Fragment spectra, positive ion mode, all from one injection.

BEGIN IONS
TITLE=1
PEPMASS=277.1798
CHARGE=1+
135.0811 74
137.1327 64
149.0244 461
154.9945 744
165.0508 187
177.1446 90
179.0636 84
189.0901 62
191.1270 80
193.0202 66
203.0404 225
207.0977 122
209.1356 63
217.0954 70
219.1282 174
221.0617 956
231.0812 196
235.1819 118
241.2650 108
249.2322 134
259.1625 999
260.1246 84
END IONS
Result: Composition C17H25O3+; not identified further. A better scan would help confirm this. Some main peaks are unassigned, so the spectrum may be mixed. RT 11.9 min.

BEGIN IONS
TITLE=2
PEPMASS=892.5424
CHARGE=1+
105.0697 999 C8H9+
121.0648 192 C8H9O+
131.0705 45 C6H11O3+
131.0857 186 C10H11+
133.0860 544
147.0805 645 C10H11O+
149.0961 197 C10H13O+
177.1123 95
181.1008 46 C14H13+
223.1124 62 C16H15O+
225.1275 714 C16H17O+
249.1276 98 C18H17O+
251.1430 75 C18H19O+
269.1539 42 C18H21O2+
373.2160 44 C26H29O2+
END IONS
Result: Best ion formula, uncertain: C48H78NO14+. (p = 0.59). RT 12.6 min.
Ranked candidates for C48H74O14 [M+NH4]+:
- CC(c1ccccc1)c1ccc(OCCOCCOCCOCCOCCOCCOCCOCCOCCOCCOCCOCCOCCO)c(C(C)c2ccccc2)c1 23%
- something else 77%

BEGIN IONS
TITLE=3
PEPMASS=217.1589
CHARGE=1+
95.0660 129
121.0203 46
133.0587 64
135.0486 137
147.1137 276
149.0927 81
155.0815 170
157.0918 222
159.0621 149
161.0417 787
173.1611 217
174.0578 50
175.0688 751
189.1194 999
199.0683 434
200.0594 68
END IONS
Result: Composition C15H21O+; not identified further. A better scan would help confirm this. Some main peaks are unassigned, so the spectrum may be mixed. RT 12.6 min.

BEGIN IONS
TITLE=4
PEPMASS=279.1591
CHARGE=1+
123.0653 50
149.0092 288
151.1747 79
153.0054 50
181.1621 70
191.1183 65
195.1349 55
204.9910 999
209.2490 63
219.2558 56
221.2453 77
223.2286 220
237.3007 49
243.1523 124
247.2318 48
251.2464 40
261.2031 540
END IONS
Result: Composition C16H23O4+; not identified further. A better scan would help confirm this. Some main peaks are unassigned, so the spectrum may be mixed. RT 12.0 min.

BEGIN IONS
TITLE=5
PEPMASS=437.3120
308.1965 415 C16H26N3O3+
374.2434 322 C21H32N3O3+
392.2540 999 C21H34N3O4+
END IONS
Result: Best ion formula, uncertain: C23H41N4O4+. (p = 0.54). RT 11.4 min.

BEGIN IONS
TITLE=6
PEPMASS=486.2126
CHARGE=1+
149.0232 260 C8H5O3+
199.0754 71 C13H11O2+
217.0859 122 C13H13O3+
235.0965 298 C13H15O4+
303.1560 49
383.1128 919 C21H19O7+
469.1855 999 C26H29O8+
END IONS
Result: Likely formula C26H28O8 ([M+NH4]+, ion C26H32NO8+). (p = 0.79). RT 12.4 min.
Ranked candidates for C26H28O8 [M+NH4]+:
- CC1(C)COC(=O)c2ccc(cc2)C(=O)OCC(C)(C)COC(=O)c2ccc(cc2)C(=O)OC1 23%
- CC1(C)COC(=O)c2cccc(c2)C(=O)OCC(C)(C)COC(=O)c2cccc(c2)C(=O)OC1 20%
- CC1(C)COC(=O)c2ccccc2C(=O)OCC(C)(C)COC(=O)c2ccccc2C(=O)OC1 17%
- O=C1OCCCCCOC(=O)c2ccc(cc2)C(=O)OCCCCCOC(=O)c2ccc1cc2 4%
- something else 36%

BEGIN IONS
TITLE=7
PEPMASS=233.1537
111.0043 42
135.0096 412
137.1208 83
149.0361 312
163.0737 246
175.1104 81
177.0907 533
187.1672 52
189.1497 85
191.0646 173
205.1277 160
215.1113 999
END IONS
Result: Composition C15H21O2+; not identified further. A better scan would help confirm this. Some main peaks are unassigned, so the spectrum may be mixed. RT 12.4 min.

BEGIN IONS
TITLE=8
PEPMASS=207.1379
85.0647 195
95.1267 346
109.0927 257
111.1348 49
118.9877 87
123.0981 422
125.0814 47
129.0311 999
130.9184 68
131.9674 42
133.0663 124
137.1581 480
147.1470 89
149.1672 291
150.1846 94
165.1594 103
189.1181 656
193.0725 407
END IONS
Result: Composition C13H19O2+; not identified further. A better scan would help confirm this. Some main peaks are unassigned, so the spectrum may be mixed. RT 11.5 min.

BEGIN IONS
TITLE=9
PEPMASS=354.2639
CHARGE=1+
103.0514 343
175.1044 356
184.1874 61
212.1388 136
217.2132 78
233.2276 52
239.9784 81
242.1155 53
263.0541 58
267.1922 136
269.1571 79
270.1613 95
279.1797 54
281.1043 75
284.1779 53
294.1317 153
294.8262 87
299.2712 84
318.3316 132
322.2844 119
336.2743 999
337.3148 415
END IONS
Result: Composition C20H36NO4+; not identified further. A better scan would help confirm this. Some main peaks are unassigned, so the spectrum may be mixed. RT 11.4 min.

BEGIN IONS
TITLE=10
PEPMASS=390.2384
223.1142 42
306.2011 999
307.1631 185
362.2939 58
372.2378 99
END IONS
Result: Composition C21H32N3O4+; not identified further. A better scan would help confirm this. Some main peaks are unassigned, so the spectrum may be mixed. RT 11.6 min.

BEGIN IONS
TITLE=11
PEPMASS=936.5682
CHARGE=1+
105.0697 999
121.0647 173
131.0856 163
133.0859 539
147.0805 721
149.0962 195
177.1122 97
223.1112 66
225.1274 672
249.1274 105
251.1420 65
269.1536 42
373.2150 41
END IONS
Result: Low-mass fragments fit 149.0962 C10H13O+, 133.0859 C6H13O3+, 131.0856 C10H11+, 121.0647 C8H9O+, 105.0697 C8H9+. Possible markers: 133.0859 (polyethylene glycol unit). RT 12.4 min.

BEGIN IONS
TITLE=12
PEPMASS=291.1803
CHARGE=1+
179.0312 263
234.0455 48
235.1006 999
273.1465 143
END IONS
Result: Best ion formula, uncertain: C14H27O6+. Another ion of the same compound would help confirm this. Some main peaks are unassigned, so the spectrum may be mixed. RT 11.7 min.

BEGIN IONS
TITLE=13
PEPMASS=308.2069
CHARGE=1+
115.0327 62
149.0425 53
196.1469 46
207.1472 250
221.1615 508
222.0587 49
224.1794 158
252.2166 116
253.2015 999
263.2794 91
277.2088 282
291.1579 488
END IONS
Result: Best ion formula, uncertain: C14H30NO6+. Another ion of the same compound would help confirm this. RT 12.0 min.

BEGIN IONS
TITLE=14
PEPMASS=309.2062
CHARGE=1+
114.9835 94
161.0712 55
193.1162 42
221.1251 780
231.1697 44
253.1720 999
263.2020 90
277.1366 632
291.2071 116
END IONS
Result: Composition C18H29O4+; not identified further. A better scan would help confirm this. Some main peaks are unassigned, so the spectrum may be mixed. RT 11.9 min.

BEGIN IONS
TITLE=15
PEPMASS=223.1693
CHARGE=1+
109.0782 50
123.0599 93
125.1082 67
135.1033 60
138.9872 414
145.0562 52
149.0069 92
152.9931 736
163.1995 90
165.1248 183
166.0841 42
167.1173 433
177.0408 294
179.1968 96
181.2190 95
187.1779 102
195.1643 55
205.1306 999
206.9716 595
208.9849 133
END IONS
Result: Composition C14H23O2+; not identified further. A better scan would help confirm this. Some main peaks are unassigned, so the spectrum may be mixed. RT 12.0 min.

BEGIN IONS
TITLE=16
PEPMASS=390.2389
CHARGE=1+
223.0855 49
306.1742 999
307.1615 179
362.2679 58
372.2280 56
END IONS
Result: Composition C21H32N3O4+; not identified further. A better scan would help confirm this. RT 12.6 min.

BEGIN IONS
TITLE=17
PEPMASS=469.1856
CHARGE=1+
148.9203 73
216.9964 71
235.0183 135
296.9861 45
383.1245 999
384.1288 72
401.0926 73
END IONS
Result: Best ion formula, uncertain: C26H29O8+. Another ion of the same compound would help confirm this. RT 12.4 min.

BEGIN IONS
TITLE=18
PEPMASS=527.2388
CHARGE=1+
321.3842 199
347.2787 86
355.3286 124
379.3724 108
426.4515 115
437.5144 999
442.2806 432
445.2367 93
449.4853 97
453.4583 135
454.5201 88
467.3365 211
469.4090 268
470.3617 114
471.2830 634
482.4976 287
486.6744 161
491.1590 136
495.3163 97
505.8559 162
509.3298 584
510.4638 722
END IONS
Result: Best ion formula, uncertain: C28H35N2O8+. Another ion of the same compound would help confirm this. Some main peaks are unassigned, so the spectrum may be mixed. RT 12.5 min.

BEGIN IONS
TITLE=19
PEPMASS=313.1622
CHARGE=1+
113.0573 716 C4H10NaO2+
149.0598 42 C9H9O2+
201.0371 999 C6H10NaO6+
213.1100 549 C9H18NaO4+
257.0997 775 C10H18NaO6+
313.1596 190 C14H26NaO6+ precursor
END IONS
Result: Likely formula C14H26O6 ([M+Na]+, ion C14H26NaO6+). (p = 0.74). RT 11.8 min.
Ranked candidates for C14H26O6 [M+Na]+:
- CC(C)(C)OC(=O)OCCCCOC(=O)OC(C)(C)C (in silico) 14%
- something else 86%

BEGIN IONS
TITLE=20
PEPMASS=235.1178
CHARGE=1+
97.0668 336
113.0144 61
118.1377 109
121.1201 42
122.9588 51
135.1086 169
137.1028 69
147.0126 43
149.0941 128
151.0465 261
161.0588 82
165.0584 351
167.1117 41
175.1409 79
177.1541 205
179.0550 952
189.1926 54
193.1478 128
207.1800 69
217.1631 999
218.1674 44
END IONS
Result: Best ion formula, uncertain: C10H19O6+. Some main peaks are unassigned, so the spectrum may be mixed. RT 11.7 min.

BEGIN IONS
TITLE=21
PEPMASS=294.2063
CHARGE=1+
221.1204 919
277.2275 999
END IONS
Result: Best ion formula, uncertain: C17H28NO3+. Some main peaks are unassigned, so the spectrum may be mixed. RT 11.8 min.

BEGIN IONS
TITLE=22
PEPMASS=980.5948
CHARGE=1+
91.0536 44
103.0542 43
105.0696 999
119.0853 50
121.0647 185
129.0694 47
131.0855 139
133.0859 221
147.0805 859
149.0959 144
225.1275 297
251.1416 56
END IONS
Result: Low-mass fragments fit 133.0859 C6H13O3+, 131.0855 C10H11+, 121.0647 C8H9O+, 119.0853 C9H11+, 105.0696 C8H9+. Possible markers: 133.0859 (polyethylene glycol unit). RT 12.3 min.

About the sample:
Source: Homo sapiens
Instrument: LTQ Orbitrap Velos
Preparation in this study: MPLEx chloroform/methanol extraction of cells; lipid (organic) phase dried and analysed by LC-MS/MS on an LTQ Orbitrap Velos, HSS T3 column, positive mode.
Material: primary lung fibroblasts
Treatment: mock infection (no virus)
Method: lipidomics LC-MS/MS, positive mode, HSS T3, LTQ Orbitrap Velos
Time: 48 h
Data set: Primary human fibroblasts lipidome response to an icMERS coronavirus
